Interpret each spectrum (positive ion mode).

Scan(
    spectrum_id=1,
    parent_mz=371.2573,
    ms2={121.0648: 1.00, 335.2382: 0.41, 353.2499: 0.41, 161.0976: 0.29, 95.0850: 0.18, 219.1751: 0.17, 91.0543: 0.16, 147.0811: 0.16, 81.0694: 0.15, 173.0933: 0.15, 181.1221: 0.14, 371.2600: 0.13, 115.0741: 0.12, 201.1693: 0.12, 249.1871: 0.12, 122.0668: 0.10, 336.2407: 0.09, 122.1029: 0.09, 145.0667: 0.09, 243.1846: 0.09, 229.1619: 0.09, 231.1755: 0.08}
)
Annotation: Ion formula probably C24H35O3+. A better scan would help confirm this. Eluted at 4.5 min.

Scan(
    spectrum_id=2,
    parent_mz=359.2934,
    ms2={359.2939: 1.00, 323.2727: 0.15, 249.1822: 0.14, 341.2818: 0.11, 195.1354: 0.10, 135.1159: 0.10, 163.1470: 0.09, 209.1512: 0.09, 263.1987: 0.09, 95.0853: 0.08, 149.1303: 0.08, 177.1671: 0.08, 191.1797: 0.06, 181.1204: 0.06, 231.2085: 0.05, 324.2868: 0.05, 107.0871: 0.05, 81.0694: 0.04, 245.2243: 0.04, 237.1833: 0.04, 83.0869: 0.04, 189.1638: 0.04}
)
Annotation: [M+H-H2O]+ of C24H40O3; best candidate, uncertain: Lithocholic acid, CC(CCC(=O)O)C1CCC2C3CCC4CC(O)CCC4(C)C3CCC12C. Eluted at 5.1 min.

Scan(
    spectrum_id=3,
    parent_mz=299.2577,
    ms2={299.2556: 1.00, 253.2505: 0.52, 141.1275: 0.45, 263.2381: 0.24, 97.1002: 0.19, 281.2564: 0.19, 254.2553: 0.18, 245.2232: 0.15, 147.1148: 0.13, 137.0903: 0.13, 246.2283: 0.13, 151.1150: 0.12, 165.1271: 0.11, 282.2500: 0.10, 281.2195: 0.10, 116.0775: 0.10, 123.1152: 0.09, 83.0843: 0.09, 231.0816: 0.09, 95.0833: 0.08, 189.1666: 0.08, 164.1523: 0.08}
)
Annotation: The ion is C18H35O3+. Eluted at 5.7 min.

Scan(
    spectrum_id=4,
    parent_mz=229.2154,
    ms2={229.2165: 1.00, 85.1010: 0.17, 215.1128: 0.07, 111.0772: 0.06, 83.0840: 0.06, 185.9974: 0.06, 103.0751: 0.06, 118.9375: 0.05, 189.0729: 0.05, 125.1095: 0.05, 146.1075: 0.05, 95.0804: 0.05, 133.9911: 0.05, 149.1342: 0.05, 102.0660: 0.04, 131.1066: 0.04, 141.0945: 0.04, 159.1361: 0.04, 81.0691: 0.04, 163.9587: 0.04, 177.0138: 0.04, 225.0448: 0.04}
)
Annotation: Likely formula C14H28O2 ([M+H]+, ion C14H29O2+). Eluted at 6.0 min.

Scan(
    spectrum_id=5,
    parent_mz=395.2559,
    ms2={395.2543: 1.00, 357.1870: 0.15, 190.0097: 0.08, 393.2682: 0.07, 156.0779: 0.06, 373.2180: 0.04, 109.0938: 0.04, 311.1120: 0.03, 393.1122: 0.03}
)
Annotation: The ion is C24H36NaO3+. This ion alone may not settle the call. Eluted at 5.6 min.

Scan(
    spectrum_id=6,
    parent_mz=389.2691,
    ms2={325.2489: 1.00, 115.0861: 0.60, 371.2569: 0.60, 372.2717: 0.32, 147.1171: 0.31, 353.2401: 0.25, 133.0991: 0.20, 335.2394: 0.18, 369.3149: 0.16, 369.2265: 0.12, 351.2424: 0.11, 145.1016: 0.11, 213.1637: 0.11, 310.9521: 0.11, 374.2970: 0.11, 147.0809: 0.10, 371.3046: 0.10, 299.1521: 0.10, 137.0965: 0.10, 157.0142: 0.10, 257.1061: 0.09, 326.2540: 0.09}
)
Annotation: The ion is C24H37O4+. Much of the strong signal is not assigned to this ion. Eluted at 4.0 min.

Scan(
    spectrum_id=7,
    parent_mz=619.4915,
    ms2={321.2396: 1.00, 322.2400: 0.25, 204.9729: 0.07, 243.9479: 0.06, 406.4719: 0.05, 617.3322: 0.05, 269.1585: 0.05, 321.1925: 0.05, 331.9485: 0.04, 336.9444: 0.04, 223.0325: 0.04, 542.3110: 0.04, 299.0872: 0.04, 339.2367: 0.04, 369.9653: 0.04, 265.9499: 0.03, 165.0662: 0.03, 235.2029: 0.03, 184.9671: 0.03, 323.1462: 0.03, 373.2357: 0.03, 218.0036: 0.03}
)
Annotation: Ion formula probably C36H68NaO6+. Eluted at 5.7 min.

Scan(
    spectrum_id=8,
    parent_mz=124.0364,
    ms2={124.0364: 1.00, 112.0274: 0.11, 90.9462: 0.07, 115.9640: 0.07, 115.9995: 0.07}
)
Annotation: Likely inorganic or metal-containing ion. A better scan would help confirm this. Eluted at 5.9 min.

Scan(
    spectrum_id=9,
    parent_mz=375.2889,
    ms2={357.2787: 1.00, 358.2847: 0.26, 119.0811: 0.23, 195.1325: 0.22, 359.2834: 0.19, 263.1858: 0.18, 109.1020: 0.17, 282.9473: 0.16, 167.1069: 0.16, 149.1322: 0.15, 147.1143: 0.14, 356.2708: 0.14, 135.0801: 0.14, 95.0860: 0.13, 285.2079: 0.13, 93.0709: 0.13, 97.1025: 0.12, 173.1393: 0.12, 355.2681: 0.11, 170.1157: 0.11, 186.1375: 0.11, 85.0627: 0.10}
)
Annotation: The ion is C24H39O3+. Eluted at 4.2 min.

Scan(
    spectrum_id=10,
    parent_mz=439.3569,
    ms2={191.1785: (1.00, "C14H23+"), 439.3549: (0.54, "precursor"), 203.1804: 0.44, 249.1827: (0.39, "C16H25O2+ (C14H22 lost)"), 205.1978: 0.26, 95.0863: 0.21, 189.1631: (0.21, "C14H21+"), 147.1174: 0.19, 121.1020: 0.19, 133.0996: (0.17, "C10H13+"), 250.1866: 0.15, 393.3487: (0.15, "C29H45+ (CH2O2 lost)"), 247.1704: 0.14, 192.1805: 0.14, 204.1836: 0.12, 135.1186: 0.12, 120.0872: 0.12, 123.0433: (0.11, "C7H7O2+"), 177.1628: (0.11, "C13H21+"), 206.2001: 0.10, 235.1635: 0.10, 163.1492: 0.09}
)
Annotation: The ion is C30H47O2+. A better scan would help confirm this. Eluted at 6.2 min.
Ranked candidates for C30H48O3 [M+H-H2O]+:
  Ursolic acid (Malol), CC1CC(C(=O)O)C2CCC3(C)C(=CCC4C5(C)CCC(O)C(C)(C)C5CCC43C)C2C1C, p=0.04
  Dulcioic acid, CC1C(C(=O)O)CCC2(C)CCC3(C)C(=CCC4C5(C)CCC(O)C(C)(C)C5CCC43C)C12, p=0.03
  Maprounic acid b805169k075, CC1CCC2(C)CCC3(C)C(=CCC4C5(C)CCC(O)C(C)(C)C5CCC43C)C2C1C(=O)O, p=0.03
  CC(C)C1CCC2C3=CCC4C5(C)CCC(O)C(C)(C)C5CCC4(C)C3(C)CCC21C(=O)O, p=0.03
  none of these, p=0.87

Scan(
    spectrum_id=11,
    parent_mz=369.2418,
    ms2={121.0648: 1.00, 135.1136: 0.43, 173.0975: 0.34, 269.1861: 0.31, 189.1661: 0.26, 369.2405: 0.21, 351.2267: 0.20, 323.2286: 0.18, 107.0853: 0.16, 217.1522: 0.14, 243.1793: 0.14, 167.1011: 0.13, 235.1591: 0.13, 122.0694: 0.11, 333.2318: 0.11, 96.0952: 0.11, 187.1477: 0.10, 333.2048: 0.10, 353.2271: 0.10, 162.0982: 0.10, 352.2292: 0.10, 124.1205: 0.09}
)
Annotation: Ion formula probably C24H33O3+. Much of the strong signal is not assigned to this ion. Eluted at 4.4 min.

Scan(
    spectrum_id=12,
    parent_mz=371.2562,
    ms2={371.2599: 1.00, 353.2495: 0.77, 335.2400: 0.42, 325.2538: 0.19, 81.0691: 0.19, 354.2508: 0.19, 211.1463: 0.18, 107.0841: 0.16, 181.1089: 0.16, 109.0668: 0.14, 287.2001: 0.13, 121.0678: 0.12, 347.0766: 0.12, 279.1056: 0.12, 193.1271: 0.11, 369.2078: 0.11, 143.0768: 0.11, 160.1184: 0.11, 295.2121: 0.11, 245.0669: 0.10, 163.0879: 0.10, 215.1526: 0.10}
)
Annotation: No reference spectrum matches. No confident formula. Low-mass fragments fit 81.0691 C6H9+. Eluted at 3.9 min.

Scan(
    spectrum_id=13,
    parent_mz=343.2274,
    ms2={269.1904: (1.00, "C19H25O+ (C3H6O2 lost)"), 121.0638: (0.76, "C8H9O+"), 325.2171: (0.63, "C22H29O2+ (H2O lost)"), 343.2242: (0.52, "precursor"), 297.2197: (0.40, "C21H29O+ (CH2O2 lost)"), 307.2057: (0.38, "C22H27O+ (2 H2O lost)"), 135.1151: 0.33, 205.1608: 0.32, 341.2128: 0.30, 267.1798: 0.29, 163.1455: 0.24, 161.0933: 0.17, 91.0553: 0.16, 305.0566: 0.16, 321.1769: 0.15, 323.1989: 0.15, 135.0785: 0.14, 175.1054: 0.14, 199.1479: (0.13, "C15H19+ (C7H12O3 lost)"), 161.1329: (0.12, "C12H17+ (C10H14O3 lost)"), 173.0881: 0.12, 209.1523: (0.12, "C13H21O2+ (C9H10O lost)")}
)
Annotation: Likely formula C22H30O3 ([M+H]+, ion C22H31O3+). Class: Steroids and steroid derivatives. Eluted at 3.8 min.
Ranked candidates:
  Trimegestone, CC(O)C(=O)C1(C)CCC2C3CCC4=CC(=O)CCC4=C3CCC21C as [M+H]+, p=0.47
  9alpha-hydroxy-3-oxo-23,24-bisnorchol-4-en-22-oate, CC(C(=O)O)C1CCC2C3CCC4=CC(=O)CCC4(C)C3(O)CCC12C as [M+H-H2O]+, p=0.06
  none of these, p=0.47

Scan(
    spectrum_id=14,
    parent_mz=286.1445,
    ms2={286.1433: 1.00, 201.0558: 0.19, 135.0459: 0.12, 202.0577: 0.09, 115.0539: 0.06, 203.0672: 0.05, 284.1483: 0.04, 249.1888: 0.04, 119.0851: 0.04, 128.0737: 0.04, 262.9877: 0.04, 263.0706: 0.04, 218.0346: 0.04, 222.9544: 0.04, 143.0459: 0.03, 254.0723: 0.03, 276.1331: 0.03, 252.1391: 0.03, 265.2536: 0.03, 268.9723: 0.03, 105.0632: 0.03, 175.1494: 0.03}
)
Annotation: The ion is C17H20NO3+. Eluted at 3.8 min.

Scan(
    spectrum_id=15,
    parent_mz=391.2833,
    ms2={355.2620: (1.00, "C24H35O2+ (2 H2O lost)"), 309.2586: 0.70, 373.2713: (0.65, "C24H37O3+ (H2O lost)"), 145.1014: (0.27, "C11H13+"), 337.2532: (0.25, "C24H33O+ (3 H2O lost)"), 356.2658: 0.24, 310.2657: (0.21, "C23H34+•"), 245.1483: 0.10, 374.2921: 0.08, 327.2694: 0.08, 215.1759: 0.07, 247.1656: 0.07, 357.2643: 0.07, 119.0848: (0.07, "C9H11+"), 198.1528: 0.05, 146.1064: 0.05, 173.1384: 0.05, 259.1727: 0.05, 273.1896: 0.05, 391.2851: (0.05, "precursor"), 95.0847: (0.04, "C7H11+"), 338.2511: 0.04}
)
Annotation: The ion is C24H39O4+. Class: Steroids and steroid derivatives. A better scan would help confirm this. Eluted at 3.9 min.

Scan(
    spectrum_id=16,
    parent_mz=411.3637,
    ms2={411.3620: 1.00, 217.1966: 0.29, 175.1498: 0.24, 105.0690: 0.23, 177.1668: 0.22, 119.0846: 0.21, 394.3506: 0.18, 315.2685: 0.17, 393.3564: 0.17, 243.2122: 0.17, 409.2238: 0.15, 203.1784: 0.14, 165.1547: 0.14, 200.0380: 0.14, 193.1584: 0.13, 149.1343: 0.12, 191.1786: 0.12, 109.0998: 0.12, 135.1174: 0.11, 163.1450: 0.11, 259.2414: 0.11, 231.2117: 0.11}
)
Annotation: Ion formula probably C29H47O+. A better scan would help confirm this. Eluted at 6.5 min.

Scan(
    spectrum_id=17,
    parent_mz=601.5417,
    ms2={283.2629: (1.00, "C18H35O2+"), 265.2540: 0.43, 153.1260: (0.34, "C10H17O+"), 95.0856: (0.31, "C7H11+"), 247.2380: 0.30, 284.2673: 0.22, 191.1796: (0.18, "C14H23+"), 301.2712: (0.18, "C18H37O3+"), 171.1402: 0.17, 167.1417: (0.16, "C11H19O+"), 107.0866: 0.15, 83.0848: (0.15, "C6H11+"), 143.1073: 0.13, 339.2186: 0.13, 139.1096: 0.12, 266.2527: 0.12, 111.0803: (0.12, "C7H11O+"), 393.1300: 0.12, 123.1168: (0.11, "C9H15+"), 168.1441: 0.11, 97.0993: 0.10, 93.0691: (0.09, "C7H9+")}
)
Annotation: The ion is C36H73O6+. A better scan would help confirm this. Eluted at 5.4 min.

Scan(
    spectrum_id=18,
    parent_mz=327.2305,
    ms2={121.0644: (1.00, "C8H9O+"), 327.2300: (0.88, "precursor"), 269.1885: (0.57, "C19H25O+ (C3H6O lost)"), 309.2207: (0.48, "C22H29O+ (H2O lost)"), 173.0957: (0.40, "C12H13O+ (C10H18O lost)"), 135.1172: (0.30, "C10H15+ (C12H16O2 lost)"), 187.1502: 0.24, 147.1183: 0.23, 135.0791: (0.18, "C9H11O+ (C13H20O lost)"), 229.1583: (0.17, "C16H21O+ (C6H10O lost)"), 107.0854: (0.17, "C8H11+"), 299.2241: 0.16, 193.1601: 0.16, 109.1006: (0.15, "C8H13+"), 159.0773: 0.15, 195.0208: 0.14, 81.0739: 0.14, 270.1843: 0.14, 213.1162: 0.13, 310.2197: 0.13, 173.1293: 0.13, 121.1073: 0.12}
)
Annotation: Likely formula C22H30O2 ([M+H]+, ion C22H31O2+). Class: Steroids and steroid derivatives. Eluted at 4.7 min.
Ranked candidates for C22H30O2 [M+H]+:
  CC(C=O)C1CCC2C3CCC4=CC(=O)C=CC4(C)C3CCC12C, p=0.31
  C=CCC1CC2=CC(=O)C=CC2(C)C2CCC3(C)C(O)CCC3C12, p=0.09
  C=C(C)C1(O)CCC2C3CCC4=CC(=O)C=CC4(C)C3CCC21C, p=0.07
  none of these, p=0.53

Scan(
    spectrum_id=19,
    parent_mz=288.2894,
    ms2={288.2903: (1.00, "precursor"), 270.2783: (0.90, "C17H36NO+ (H2O lost)"), 271.2842: 0.21, 267.1277: 0.13, 252.2716: 0.11, 275.0620: 0.10, 165.1616: 0.09, 240.2697: 0.09, 97.0987: 0.08, 135.0011: 0.08, 192.8384: 0.07, 99.1173: (0.07, "C7H15+ (C10H23NO2 lost)"), 226.2546: 0.07, 81.0698: (0.06, "C6H9+"), 191.0296: 0.06, 252.0171: 0.06, 252.1806: 0.06, 229.2182: 0.06, 264.0181: 0.06, 240.2543: 0.05, 147.1224: 0.05, 169.0771: 0.05}
)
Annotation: Likely formula C17H37NO2 ([M+H]+, ion C17H38NO2+). Eluted at 4.1 min.

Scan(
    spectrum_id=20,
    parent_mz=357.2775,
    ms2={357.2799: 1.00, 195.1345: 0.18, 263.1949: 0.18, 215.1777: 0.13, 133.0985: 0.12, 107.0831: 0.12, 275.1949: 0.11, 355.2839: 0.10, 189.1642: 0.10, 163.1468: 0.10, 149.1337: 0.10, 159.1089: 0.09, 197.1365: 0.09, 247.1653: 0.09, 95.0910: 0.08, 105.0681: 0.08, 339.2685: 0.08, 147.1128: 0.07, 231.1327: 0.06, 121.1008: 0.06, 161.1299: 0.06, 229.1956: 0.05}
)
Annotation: Ion formula probably C24H37O2+. Eluted at 5.7 min.

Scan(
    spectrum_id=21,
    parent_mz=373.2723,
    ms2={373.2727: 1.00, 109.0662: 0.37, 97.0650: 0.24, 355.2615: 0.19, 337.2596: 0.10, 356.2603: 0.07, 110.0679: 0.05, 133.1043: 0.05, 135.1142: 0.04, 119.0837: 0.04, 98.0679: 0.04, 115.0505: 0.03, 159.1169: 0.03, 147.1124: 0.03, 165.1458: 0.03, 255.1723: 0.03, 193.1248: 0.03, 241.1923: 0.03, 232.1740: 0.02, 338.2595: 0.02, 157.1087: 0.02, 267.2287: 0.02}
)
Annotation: Likely formula C24H36O3 ([M+H]+, ion C24H37O3+). Eluted at 4.9 min.

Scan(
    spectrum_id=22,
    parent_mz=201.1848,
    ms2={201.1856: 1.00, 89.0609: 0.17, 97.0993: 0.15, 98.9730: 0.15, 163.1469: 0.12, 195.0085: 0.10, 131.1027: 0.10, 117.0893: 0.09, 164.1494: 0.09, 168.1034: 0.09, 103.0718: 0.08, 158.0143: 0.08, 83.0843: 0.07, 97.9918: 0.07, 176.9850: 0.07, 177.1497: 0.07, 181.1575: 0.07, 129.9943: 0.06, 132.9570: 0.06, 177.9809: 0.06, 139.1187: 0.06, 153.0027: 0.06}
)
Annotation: The ion is C12H25O2+. Eluted at 5.2 min.

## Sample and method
Organism: Homo sapiens
Instrument: maXis
This injection: material: feces; extract: methanol-water (1:1); clinical group: healthy; method: reverse phase C18, ESI positive, maXis II
Dataset: twin study
Keywords: fecal, NAFLD, twins
Accession: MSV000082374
